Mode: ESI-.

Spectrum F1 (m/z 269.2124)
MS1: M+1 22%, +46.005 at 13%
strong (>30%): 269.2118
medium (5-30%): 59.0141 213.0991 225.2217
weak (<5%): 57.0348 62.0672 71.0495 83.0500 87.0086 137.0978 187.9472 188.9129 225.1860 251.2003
Composition C16H29O3-; not identified further. tR 5.5 min. Energy setting: 28.

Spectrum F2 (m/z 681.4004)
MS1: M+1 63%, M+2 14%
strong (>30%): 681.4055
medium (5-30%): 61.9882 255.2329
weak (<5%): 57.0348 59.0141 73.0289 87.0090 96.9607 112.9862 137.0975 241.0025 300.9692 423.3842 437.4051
Small ions: 137.0975 C9H13O-, 87.0090 C3H3O3-, 59.0141 C2H3O2-, 57.0348 C3H5O-. Ranked ion formulas (unconfirmed): C32H61N2O11S- 0.23. tR 7.0 min. Energy setting: 28.

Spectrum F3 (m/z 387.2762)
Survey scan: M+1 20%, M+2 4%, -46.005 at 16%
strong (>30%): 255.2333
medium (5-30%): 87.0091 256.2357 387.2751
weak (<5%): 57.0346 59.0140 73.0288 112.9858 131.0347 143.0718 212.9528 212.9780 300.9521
Best ion formula, uncertain: C21H39O6-. Confidence 0.89. tR 6.0 min. Energy setting: 28.
Fragment ions: m/z 59.0140 C2H3O2-; m/z 87.0091 C3H3O3-; m/z 255.2333 C16H31O2-; m/z 387.2751 precursor

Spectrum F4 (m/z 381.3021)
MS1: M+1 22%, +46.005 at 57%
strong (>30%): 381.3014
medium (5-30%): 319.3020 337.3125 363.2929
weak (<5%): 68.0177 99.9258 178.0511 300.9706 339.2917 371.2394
C23H41O4-; most likely C23H42O4 as [M-H]-. No structure assigned. This scan alone may not settle the call. Confidence 0.92. tR 4.9 min. Energy setting: 28.
Fragment ions: m/z 319.3020 C22H39O-; m/z 337.3125 C22H41O2-; m/z 339.2917 C21H39O3-; m/z 381.3014 precursor

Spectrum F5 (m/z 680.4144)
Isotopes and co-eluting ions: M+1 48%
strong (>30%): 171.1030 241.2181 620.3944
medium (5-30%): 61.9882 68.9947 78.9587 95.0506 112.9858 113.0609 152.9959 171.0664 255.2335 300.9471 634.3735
Best ion formula, uncertain: C33H63NO11P-. This ion alone may not settle the call. Confidence 0.71. tR 5.6 min. Energy setting: 28.
Fragment ions: m/z 78.9587 O3P-; m/z 95.0506 C6H7O-; m/z 113.0609 C6H9O2-; m/z 152.9959 C3H6O5P-; m/z 171.0664 C8H11O4-; m/z 171.1030 C9H15O3-; m/z 241.2181 C15H29O2-; m/z 255.2335 C16H31O2-; m/z 620.3944 C31H59NO9P-; m/z 634.3735 C31H57NO10P-

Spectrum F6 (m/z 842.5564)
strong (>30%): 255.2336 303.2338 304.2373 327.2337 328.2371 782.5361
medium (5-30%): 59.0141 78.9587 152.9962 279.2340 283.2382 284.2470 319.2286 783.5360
Best ion formula, uncertain: C45H81NO11P-. Confidence 0.83. The spectrum may be mixed. tR 7.5 min. Energy setting: 28.
Fragment ions: m/z 59.0141 C2H3O2-; m/z 78.9587 O3P-; m/z 152.9962 C3H6O5P-; m/z 255.2336 C16H31O2-; m/z 279.2340 C18H31O2-; m/z 303.2338 C20H31O2-; m/z 319.2286 C20H31O3-; m/z 327.2337 C22H31O2-; m/z 782.5361 C43H77NO9P-

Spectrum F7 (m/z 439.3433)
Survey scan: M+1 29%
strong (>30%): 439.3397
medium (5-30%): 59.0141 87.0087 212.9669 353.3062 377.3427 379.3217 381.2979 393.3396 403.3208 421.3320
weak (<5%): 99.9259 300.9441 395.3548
Mass differences fit H2O to 421.3320, C2H4O2 to 379.3217. Ranked ion formulas (unconfirmed): C26H47O5- 0.94. If C26H47O5-: fragment formulas: 421.3320 C26H45O4-, 395.3548 C25H47O3-, 379.3217 C24H43O3-, 377.3427 C25H45O2-, 353.3062 C22H41O3-, 87.0087 C3H3O3-, 59.0141 C2H3O2-. tR 5.3 min. Energy setting: 28.

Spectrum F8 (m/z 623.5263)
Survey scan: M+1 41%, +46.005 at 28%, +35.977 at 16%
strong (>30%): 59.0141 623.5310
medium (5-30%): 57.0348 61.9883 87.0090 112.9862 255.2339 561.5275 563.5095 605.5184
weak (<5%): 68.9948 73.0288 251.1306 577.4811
Small ions: 87.0090 C3H3O3-, 59.0141 C2H3O2-, 57.0348 C3H5O-. tR 7.3 min. Energy setting: 28.

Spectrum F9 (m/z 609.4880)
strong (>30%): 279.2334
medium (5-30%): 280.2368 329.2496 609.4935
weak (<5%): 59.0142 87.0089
C40H65O4-; most likely C40H66O4 as [M-H]-. No structure assigned. Class: Fatty Acyls. Confidence 0.97. The spectrum may be mixed. tR 6.5 min. Energy setting: 28.
Fragment ions: m/z 279.2334 C18H31O2-; m/z 329.2496 C22H33O2-; m/z 609.4935 precursor
Structure candidates for C40H66O4 [M-H]-, most likely first: CCC=CCC=CCC=CCC=CC(CCCCCCCC(=O)O)OC(=O)CCCCCCCC=CCC=CCCCCC, p=0.23; CCC=CCC=CCC=CCC=CCC=CCCCCCC(=O)OC(CC=CCCCCCCCC(=O)O)CCCCCC, p=0.08; something else, p=0.69

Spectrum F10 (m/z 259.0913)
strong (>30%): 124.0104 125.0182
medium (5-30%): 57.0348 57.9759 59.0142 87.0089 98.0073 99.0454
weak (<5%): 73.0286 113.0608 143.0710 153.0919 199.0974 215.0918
Ranked ion formulas (unconfirmed): C14H15N2OS- 0.81. Top candidate: [M-H]- of C14H16N2OS. If C14H15N2OS-: main product ions: 125.0182 C5H5N2S-, 98.0073 C4H4NS-, 57.9759 CNS-, 57.0348 C3H5O-. The spectrum may be mixed. tR 6.0 min. Energy setting: 28.

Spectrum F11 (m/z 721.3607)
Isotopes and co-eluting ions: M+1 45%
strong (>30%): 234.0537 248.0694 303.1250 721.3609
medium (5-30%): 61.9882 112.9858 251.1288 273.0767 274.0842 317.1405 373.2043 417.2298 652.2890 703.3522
Ranked ion formulas (unconfirmed): C42H49N4O7- 0.12. tR 6.8 min. Energy setting: 28.

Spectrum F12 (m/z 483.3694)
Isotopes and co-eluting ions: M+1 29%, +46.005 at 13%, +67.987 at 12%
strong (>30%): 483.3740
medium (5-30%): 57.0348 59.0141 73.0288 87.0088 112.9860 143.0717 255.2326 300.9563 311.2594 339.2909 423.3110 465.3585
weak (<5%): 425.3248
Mass differences fit H2O to 465.3585. Small ions: 143.0717 C7H11O3-, 87.0088 C3H3O3-, 59.0141 C2H3O2-, 57.0348 C3H5O-. tR 4.7 min. Energy setting: 28.

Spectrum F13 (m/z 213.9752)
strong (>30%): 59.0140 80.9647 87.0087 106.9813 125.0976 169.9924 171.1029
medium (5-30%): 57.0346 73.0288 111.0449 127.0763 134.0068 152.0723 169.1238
Small ions: 59.0140 C2H3O2-. tR 6.4 min. Energy setting: 28.

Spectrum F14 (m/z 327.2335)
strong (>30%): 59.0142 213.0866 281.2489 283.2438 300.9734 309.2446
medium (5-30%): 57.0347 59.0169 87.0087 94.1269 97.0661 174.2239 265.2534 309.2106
Best ion formula, uncertain: C22H31O2-. The spectrum may be mixed. tR 5.3 min. Energy setting: 28.

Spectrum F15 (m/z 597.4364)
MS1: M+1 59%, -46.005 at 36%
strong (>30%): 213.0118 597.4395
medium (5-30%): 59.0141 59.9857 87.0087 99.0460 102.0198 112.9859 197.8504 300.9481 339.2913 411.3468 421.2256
Small ions: 102.0198 C3H4NO3-, 87.0087 C3H3O3-, 59.0141 C2H3O2-. tR 5.2 min. Energy setting: 28.

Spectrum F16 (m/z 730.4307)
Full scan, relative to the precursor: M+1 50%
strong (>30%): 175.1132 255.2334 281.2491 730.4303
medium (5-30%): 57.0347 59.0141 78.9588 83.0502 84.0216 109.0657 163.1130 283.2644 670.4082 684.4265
Mass differences fit CH2O2 to 684.4265, C2H4O2 to 670.4082. Ranked ion formulas (unconfirmed): C37H65NO11P- 0.75; C39H60N3O10- 0.22. If C37H65NO11P-: main product ions: 684.4265 C36H63NO9P-, 670.4082 C35H61NO9P-, 283.2644 C18H35O2-, 281.2491 C18H33O2-, 255.2334 C16H31O2-, 175.1132 C12H15O-, 163.1130 C11H15O-, 109.0657 C7H9O-, 83.0502 C5H7O-, 78.9588 O3P-, 59.0141 C2H3O2-, 57.0347 C3H5O-. tR 6.1 min. Energy setting: 28.

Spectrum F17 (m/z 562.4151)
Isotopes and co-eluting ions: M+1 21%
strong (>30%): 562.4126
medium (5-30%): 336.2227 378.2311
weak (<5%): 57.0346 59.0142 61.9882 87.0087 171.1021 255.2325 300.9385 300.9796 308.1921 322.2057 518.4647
Small ions: 87.0087 C3H3O3-, 59.0142 C2H3O2-, 57.0346 C3H5O-. tR 7.2 min. Energy setting: 28.

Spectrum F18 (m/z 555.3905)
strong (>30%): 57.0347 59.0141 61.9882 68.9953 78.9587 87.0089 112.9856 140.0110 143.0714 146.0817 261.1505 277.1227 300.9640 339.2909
Best ion formula, uncertain: C31H55O8-. This ion alone may not settle the call. Confidence 0.80. The spectrum may be mixed. tR 4.9 min. Energy setting: 28.
Fragment ions: m/z 57.0347 C3H5O-; m/z 59.0141 C2H3O2-; m/z 87.0089 C3H3O3-; m/z 140.0110 C6H4O4-•; m/z 143.0714 C7H11O3-; m/z 261.1505 C16H21O3-; m/z 339.2909 C21H39O3-

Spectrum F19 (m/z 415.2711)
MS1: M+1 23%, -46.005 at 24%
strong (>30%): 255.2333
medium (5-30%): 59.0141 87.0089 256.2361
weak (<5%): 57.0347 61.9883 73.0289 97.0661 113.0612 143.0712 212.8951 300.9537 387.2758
Best ion formula, uncertain: C22H39O7-. Confidence 0.58. tR 5.9 min. Energy setting: 28.
Fragment ions: m/z 57.0347 C3H5O-; m/z 59.0141 C2H3O2-; m/z 87.0089 C3H3O3-; m/z 143.0712 C7H11O3-; m/z 255.2333 C16H31O2-

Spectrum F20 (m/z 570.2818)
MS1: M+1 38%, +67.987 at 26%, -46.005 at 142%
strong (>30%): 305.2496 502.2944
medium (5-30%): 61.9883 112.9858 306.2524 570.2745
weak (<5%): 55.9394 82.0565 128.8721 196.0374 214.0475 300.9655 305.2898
Best ion formula, uncertain: C26H46NNaO9P-. This ion alone may not settle the call. Confidence 0.61. tR 4.8 min. Energy setting: 28.
Fragment ions: m/z 112.9858 C2H2NaO4-; m/z 305.2496 C20H33O2-; m/z 502.2944 C25H45NO7P-

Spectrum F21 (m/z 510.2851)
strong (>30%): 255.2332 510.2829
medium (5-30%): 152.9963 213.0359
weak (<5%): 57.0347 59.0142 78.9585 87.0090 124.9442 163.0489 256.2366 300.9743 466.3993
C23H45NO9P-; most likely C23H46NO9P as [M-H]-. No structure assigned. Confidence 0.85. tR 5.3 min. Energy setting: 28.
Fragment ions: m/z 78.9585 O3P-; m/z 152.9963 C3H6O5P-; m/z 255.2332 C16H31O2-; m/z 510.2829 precursor
Structure candidates for C23H46NO9P [M-H]-, most likely first: CCCCCCCCCCCCCCCC(=O)OCC(O)COP(=O)(O)OCC(N)C(=O)OC (in silico), p=0.16; CCCCCCCCCCCCCCCC(=O)OCC(COP(=O)(O)OCC(N)C(=O)O)OC (in silico), p=0.03; something else, p=0.81

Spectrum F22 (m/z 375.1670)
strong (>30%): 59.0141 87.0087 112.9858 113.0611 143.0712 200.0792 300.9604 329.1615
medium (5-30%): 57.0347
Best ion formula, uncertain: C17H27O9-. This scan alone may not settle the call. Confidence 0.76. The spectrum may be mixed. tR 4.7 min. Energy setting: 28.
Fragment ions: m/z 57.0347 C3H5O-; m/z 59.0141 C2H3O2-; m/z 87.0087 C3H3O3-; m/z 113.0611 C6H9O2-; m/z 143.0712 C7H11O3-; m/z 329.1615 C16H25O7-

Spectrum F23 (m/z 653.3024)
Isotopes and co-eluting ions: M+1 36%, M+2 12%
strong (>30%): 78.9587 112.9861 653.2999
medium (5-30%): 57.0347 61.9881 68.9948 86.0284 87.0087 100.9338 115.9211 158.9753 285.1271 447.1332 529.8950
Small ions: 87.0087 C3H3O3-, 57.0347 C3H5O-. tR 4.9 min. Energy setting: 28.

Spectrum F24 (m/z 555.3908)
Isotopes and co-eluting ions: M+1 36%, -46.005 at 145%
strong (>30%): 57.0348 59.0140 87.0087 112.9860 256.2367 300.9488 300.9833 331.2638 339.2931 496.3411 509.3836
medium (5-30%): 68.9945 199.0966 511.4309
Best ion formula, uncertain: C31H55O8-. tR 5.3 min. Energy setting: 28.

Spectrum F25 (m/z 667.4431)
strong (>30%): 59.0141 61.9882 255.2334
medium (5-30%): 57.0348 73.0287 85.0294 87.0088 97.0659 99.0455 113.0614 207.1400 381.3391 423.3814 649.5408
Best ion formula, uncertain: C35H62F3O8-. This ion alone may not settle the call. Confidence 0.62. The spectrum may be mixed. tR 6.9 min. Energy setting: 28.
Fragment ions: m/z 57.0348 C3H5O-; m/z 59.0141 C2H3O2-; m/z 73.0287 C3H5O2-; m/z 85.0294 C4H5O2-; m/z 87.0088 C3H3O3-; m/z 97.0659 C6H9O-; m/z 99.0455 C5H7O2-; m/z 113.0614 C6H9O2-; m/z 255.2334 C16H31O2-; m/z 381.3391 C24H45O3-

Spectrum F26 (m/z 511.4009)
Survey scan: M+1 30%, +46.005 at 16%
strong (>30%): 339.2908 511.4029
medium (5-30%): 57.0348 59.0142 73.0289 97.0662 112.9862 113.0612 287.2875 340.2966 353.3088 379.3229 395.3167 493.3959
C30H55O6-; most likely C30H56O6 as [M-H]-. No structure assigned. Confidence 0.86. tR 5.5 min. Energy setting: 28.
Fragment ions: m/z 57.0348 C3H5O-; m/z 59.0142 C2H3O2-; m/z 73.0289 C3H5O2-; m/z 97.0662 C6H9O-; m/z 113.0612 C6H9O2-; m/z 339.2908 C21H39O3-; m/z 379.3229 C24H43O3-; m/z 395.3167 C24H43O4-; m/z 511.4029 precursor

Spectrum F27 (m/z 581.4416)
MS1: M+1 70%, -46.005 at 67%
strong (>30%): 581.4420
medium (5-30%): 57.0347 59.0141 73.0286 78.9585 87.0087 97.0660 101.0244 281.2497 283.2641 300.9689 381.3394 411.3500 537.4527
Best ion formula, uncertain: C34H61O7-. This scan alone may not settle the call. Confidence 0.77. tR 6.1 min. Energy setting: 28.
Fragment ions: m/z 57.0347 C3H5O-; m/z 59.0141 C2H3O2-; m/z 87.0087 C3H3O3-; m/z 97.0660 C6H9O-; m/z 101.0244 C4H5O3-; m/z 281.2497 C18H33O2-; m/z 283.2641 C18H35O2-; m/z 381.3394 C24H45O3-; m/z 411.3500 C25H47O4-; m/z 537.4527 C33H61O5-; m/z 581.4420 precursor

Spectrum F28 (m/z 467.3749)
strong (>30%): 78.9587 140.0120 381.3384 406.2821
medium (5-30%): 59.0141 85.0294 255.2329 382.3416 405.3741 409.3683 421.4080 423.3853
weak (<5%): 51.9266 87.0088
Best ion formula, uncertain: C28H51O5-. Confidence 0.61. The spectrum may be mixed. tR 6.8 min. Energy setting: 28.
Fragment ions: m/z 59.0141 C2H3O2-; m/z 85.0294 C4H5O2-; m/z 87.0088 C3H3O3-; m/z 140.0120 C6H4O4-•; m/z 255.2329 C16H31O2-; m/z 381.3384 C24H45O3-; m/z 405.3741 C27H49O2-; m/z 409.3683 C26H49O3-; m/z 423.3853 C27H51O3-

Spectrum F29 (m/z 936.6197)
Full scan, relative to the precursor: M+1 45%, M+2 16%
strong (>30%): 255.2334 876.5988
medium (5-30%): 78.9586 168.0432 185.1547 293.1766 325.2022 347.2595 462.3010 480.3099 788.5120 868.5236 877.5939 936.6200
Mass differences fit C2H4O2 to 876.5988. tR 7.5 min. Energy setting: 28.

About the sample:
Organism: Mus musculus
Acquired on: Thermo Q Exactive HF hybrid Orbitrap
Study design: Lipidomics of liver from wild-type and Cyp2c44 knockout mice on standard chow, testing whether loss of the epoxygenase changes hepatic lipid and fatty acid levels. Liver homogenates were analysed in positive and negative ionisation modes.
Preparation in this study: Liver homogenised in PBS, SPLASH internal standards, Bligh-Dyer extraction, resuspended in methanol:chloroform 9:1; Vanquish UHPLC with Q Exactive HF, data-dependent acquisition, positive and negative ESI.
Medium: standard chow diet
Material: liver
Study: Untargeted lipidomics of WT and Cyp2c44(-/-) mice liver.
